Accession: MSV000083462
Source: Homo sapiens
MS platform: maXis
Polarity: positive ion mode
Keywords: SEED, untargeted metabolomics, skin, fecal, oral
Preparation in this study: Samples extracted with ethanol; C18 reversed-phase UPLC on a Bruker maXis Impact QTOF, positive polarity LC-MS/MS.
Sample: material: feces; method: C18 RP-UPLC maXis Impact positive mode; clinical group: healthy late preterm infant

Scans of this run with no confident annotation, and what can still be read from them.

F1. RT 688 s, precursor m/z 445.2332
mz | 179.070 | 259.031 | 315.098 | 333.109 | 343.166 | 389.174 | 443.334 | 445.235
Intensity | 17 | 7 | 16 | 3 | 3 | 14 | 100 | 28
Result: Best ion formula, uncertain: C20H39NaO7P+.

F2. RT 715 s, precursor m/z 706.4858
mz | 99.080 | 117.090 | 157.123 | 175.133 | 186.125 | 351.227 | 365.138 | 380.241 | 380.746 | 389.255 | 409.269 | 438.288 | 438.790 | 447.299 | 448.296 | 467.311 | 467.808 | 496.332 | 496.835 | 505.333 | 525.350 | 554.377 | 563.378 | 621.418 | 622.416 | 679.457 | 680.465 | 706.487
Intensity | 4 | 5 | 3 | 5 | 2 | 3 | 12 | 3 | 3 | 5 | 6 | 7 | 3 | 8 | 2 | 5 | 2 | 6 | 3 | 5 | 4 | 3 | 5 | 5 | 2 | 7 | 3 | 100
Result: Tentative formulas, best first: C40H69NO7P+ 0.21.

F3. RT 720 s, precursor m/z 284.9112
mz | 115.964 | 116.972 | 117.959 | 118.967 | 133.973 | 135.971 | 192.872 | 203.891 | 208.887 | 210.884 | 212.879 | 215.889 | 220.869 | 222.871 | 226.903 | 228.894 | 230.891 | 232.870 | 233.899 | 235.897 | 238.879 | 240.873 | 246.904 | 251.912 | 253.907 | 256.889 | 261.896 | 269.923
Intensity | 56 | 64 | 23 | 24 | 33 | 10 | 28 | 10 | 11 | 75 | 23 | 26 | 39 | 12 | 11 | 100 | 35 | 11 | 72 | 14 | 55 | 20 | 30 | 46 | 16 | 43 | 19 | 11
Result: Likely inorganic or metal-containing ion.

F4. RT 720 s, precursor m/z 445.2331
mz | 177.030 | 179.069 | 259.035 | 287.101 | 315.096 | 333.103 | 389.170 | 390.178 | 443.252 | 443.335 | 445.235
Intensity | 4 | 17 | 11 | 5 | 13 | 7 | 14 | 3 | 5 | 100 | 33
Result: Best ion formula, uncertain: C20H39NaO7P+.

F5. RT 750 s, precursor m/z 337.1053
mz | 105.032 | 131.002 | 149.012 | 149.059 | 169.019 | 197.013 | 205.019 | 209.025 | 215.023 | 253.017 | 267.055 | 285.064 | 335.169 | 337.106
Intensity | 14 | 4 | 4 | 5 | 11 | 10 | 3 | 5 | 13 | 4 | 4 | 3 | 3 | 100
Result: Best ion formula, uncertain: C18H18NaO5+. A better scan would help confirm this.
